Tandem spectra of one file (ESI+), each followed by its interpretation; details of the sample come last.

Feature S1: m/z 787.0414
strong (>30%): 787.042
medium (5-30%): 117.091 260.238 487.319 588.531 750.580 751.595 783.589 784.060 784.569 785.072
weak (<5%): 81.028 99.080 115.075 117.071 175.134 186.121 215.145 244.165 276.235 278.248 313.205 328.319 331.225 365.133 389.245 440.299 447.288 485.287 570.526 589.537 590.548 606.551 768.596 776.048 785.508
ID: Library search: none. No confident formula. By mass alone: 115.075 C6H11O2+. Eluted at 8.6 min.

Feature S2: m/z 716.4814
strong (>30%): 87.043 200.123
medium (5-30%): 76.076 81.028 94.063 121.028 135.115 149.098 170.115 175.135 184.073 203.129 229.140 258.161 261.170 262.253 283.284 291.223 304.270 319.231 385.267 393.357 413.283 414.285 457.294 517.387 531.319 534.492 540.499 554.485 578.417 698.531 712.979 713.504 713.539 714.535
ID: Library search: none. No confident formula. By mass alone: 87.043 C4H7O2+, 76.076 C3H10NO+. Eluted at 8.6 min.

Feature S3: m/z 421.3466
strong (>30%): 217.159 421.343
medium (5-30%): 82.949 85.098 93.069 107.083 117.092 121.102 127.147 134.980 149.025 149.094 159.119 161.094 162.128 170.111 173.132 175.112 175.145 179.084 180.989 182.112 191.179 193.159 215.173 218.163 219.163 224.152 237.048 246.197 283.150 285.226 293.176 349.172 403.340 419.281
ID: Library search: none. No confident formula. By mass alone: 173.132 C13H17+, 162.128 C11H16N+, 127.147 C9H19+, 121.102 C9H13+, 93.069 C7H9+. Eluted at 8.6 min.

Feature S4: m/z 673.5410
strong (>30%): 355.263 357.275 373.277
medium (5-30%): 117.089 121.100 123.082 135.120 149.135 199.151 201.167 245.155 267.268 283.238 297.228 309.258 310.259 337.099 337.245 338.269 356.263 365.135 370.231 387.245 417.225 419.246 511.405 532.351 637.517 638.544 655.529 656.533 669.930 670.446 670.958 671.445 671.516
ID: Ion formula C42H73O6+; adduct and structure open. Eluted at 8.7 min.

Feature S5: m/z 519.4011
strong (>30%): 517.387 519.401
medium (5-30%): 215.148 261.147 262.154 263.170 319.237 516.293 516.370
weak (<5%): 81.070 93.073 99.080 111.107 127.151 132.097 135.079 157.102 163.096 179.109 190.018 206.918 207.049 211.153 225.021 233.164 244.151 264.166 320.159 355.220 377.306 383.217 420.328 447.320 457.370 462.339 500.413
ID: Best ion formula, uncertain: C32H55O5+. A better scan would help confirm this. Eluted at 8.7 min.

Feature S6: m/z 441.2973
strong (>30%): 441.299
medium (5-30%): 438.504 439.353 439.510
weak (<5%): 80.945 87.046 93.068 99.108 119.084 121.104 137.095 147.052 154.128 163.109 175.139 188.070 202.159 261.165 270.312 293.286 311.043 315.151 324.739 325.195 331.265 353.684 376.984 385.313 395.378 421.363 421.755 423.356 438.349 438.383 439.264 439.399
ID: Best ion formula, uncertain: C26H42NaO4+. A better scan would help confirm this. Eluted at 8.7 min.

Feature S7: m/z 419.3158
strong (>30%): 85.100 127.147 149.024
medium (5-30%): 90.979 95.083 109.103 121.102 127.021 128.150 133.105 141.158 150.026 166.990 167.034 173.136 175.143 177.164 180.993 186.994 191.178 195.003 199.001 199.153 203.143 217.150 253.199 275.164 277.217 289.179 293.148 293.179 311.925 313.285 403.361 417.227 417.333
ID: Ion formula C26H43O4+; adduct and structure open. Eluted at 8.7 min.

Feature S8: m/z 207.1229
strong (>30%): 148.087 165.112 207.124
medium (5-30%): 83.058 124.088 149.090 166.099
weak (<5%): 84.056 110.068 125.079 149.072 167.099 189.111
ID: Ion formula C10H15N4O+; adduct and structure open. A better scan would help confirm this. Eluted at 8.7 min.

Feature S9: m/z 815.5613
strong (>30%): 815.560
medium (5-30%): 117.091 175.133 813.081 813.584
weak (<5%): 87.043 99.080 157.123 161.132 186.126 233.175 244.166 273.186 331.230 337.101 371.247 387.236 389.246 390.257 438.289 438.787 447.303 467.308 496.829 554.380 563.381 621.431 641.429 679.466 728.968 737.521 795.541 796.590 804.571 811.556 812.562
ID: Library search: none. No confident formula. By mass alone: 161.132 C12H17+, 157.123 C9H17O2+. Eluted at 8.7 min.

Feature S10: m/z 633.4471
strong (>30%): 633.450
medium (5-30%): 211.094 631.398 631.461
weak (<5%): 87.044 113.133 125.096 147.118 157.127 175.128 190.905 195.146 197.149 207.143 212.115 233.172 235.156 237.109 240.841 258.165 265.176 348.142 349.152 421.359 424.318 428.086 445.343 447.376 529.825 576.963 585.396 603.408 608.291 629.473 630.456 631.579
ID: Best ion formula, uncertain: C39H62NaO5+. This ion alone may not settle the call. Eluted at 8.7 min.

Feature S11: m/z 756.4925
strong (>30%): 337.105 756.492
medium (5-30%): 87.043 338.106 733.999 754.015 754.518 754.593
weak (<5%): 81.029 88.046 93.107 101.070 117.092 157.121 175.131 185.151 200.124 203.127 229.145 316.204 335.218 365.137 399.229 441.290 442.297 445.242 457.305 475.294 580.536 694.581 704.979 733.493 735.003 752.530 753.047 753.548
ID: Best ion formula, uncertain: C40H70NO12+. A better scan would help confirm this. Eluted at 8.7 min.

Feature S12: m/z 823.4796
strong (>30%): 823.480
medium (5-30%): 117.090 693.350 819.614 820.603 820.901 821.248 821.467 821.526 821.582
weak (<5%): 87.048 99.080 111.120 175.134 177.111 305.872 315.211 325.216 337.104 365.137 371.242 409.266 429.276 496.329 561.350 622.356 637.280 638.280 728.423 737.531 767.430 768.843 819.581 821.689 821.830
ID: Best ion formula, uncertain: C42H72NaO14+. Eluted at 8.7 min.

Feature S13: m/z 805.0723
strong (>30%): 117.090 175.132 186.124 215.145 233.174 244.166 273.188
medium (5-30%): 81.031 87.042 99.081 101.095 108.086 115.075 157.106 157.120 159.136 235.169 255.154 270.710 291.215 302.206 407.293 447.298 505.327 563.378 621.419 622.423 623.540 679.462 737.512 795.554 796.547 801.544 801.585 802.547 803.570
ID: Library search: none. No confident formula. By mass alone: 115.075 C6H11O2+, 99.081 C6H11O+. Eluted at 8.8 min.

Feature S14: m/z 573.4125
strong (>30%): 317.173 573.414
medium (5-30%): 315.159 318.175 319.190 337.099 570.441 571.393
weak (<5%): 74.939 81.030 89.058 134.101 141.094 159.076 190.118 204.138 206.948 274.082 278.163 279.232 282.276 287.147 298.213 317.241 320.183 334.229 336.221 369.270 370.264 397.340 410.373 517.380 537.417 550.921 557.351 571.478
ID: Ion C33H58NaO6+, likely [M+Na]+ of C33H58O6; structure open. Eluted at 8.8 min.
Peak assignments: m/z 317.173 C17H26NaO4+ | m/z 319.190 C19H27O4+ | m/z 573.414 C33H58NaO6+ (precursor)

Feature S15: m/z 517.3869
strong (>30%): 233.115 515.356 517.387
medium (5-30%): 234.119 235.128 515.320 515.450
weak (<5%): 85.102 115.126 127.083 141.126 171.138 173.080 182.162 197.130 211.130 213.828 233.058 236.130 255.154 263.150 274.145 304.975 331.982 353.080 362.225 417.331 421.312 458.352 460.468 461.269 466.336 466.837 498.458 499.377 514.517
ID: Ion formula C30H54NaO5+; adduct and structure open. A better scan would help confirm this. Eluted at 8.8 min.

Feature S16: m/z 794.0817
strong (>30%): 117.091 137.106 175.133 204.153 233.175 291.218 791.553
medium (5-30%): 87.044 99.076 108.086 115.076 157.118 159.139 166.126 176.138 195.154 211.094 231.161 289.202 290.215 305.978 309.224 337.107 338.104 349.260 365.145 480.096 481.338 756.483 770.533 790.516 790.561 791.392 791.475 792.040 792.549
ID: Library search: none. No confident formula. By mass alone: 117.091 C6H13O2+, 115.076 C6H11O2+, 87.044 C4H7O2+. Eluted at 8.8 min.

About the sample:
Organism or sample type: Homo sapiens
Mass spectrometer: maXis
Study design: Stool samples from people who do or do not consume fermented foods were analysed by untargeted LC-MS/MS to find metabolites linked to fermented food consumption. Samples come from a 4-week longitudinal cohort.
Material: feces
Project: Danone fermentation study
